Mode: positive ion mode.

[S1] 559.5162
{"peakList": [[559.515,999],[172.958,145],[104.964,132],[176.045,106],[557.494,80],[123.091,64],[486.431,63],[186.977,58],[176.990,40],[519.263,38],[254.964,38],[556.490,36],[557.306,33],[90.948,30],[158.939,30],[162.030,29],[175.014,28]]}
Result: Likely inorganic or metal-containing ion. A better scan would help confirm this. Observed at 491 s.

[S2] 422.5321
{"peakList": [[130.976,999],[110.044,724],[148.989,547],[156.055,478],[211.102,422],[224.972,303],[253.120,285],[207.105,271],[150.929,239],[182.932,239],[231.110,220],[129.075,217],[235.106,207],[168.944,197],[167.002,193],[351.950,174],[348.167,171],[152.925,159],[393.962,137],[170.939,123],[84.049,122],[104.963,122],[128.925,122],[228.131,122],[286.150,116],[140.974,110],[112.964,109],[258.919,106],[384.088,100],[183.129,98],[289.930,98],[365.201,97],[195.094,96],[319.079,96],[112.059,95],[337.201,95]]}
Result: Likely inorganic or metal-containing ion. A better scan would help confirm this. Observed at 595 s.

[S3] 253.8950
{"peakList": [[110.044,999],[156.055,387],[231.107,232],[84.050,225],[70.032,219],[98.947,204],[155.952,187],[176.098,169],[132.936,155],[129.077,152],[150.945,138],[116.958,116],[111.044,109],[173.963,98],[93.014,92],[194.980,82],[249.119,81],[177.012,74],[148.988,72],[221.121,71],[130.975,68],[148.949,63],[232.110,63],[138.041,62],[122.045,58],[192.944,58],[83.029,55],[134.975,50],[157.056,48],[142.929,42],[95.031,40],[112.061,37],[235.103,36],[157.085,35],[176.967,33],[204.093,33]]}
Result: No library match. Formula: undetermined. Observed at 591 s.

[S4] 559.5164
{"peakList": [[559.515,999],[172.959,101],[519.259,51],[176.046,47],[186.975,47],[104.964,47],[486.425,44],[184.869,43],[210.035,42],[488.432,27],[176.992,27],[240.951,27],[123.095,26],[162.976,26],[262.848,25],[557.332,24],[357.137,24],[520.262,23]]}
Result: Likely inorganic or metal-containing ion. A better scan would help confirm this. Observed at 549 s.

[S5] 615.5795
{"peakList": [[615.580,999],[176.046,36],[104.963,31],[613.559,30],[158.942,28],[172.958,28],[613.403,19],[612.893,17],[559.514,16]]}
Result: Likely inorganic or metal-containing ion. Observed at 531 s.

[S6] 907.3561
{"peakList": [[907.356,999,"C42H60NaO20+ (precursor)"],[515.197,11],[247.153,7,"C12H23O5+"]]}
Result: Tentative composition C42H60NaO20+. A better scan would help confirm this. Observed at 398 s.

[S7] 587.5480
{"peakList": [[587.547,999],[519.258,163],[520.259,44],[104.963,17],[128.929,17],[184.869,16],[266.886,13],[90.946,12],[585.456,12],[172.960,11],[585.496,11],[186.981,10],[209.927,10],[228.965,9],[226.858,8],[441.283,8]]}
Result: Likely inorganic or metal-containing ion. A better scan would help confirm this. Observed at 421 s.

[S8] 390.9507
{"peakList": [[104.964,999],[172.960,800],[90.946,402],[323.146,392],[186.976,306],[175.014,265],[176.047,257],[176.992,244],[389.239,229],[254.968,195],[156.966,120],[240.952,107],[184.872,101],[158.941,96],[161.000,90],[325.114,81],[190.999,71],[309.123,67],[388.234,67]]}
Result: Likely inorganic or metal-containing ion. Observed at 544 s.

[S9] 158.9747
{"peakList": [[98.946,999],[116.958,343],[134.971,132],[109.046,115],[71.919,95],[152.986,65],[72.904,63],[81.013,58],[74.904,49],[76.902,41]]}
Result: Likely inorganic or metal-containing ion. Observed at 588 s.

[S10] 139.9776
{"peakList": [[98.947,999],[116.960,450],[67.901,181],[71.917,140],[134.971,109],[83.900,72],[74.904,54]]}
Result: Likely inorganic or metal-containing ion. Observed at 580 s.

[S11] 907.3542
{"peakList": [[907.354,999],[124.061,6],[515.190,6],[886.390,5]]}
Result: Tentative composition C42H60NaO20+. A better scan would help confirm this. Observed at 394 s.

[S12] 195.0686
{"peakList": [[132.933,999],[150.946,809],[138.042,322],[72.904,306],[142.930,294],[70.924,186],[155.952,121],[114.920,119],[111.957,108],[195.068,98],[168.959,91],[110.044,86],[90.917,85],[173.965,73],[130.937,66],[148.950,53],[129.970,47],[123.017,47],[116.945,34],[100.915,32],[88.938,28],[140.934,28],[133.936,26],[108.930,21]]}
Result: Likely inorganic or metal-containing ion. Observed at 572 s.

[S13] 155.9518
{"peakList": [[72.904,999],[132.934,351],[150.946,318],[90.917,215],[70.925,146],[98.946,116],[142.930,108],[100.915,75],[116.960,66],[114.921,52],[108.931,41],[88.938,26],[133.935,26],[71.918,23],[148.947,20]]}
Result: Likely inorganic or metal-containing ion. Observed at 571 s.

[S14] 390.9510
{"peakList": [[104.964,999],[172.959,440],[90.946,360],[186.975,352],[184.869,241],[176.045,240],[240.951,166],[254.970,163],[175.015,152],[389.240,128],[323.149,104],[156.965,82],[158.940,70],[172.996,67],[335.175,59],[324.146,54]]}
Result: Likely inorganic or metal-containing ion. Observed at 443 s.

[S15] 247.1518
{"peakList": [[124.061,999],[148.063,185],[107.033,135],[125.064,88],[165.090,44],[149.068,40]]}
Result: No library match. Formula: undetermined. Observed at 460 s.

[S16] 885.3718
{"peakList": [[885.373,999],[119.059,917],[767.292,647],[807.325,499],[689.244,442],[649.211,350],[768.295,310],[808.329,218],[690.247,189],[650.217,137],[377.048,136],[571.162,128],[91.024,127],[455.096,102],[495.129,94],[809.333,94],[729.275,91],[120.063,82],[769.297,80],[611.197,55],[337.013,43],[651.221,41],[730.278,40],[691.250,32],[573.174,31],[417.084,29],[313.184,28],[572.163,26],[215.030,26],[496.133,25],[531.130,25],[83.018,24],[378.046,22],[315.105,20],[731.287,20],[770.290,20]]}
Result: Tentative composition C42H61O20+. This ion alone may not settle the call. Observed at 395 s.

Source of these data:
Sample origin: Paenibacillus
Acquired on: impact HD
Study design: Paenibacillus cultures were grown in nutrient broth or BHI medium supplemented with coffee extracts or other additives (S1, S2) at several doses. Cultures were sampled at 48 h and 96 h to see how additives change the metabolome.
Time: 48 h
Material: bacterial culture extract
Medium: Nutrient Broth
Dataset: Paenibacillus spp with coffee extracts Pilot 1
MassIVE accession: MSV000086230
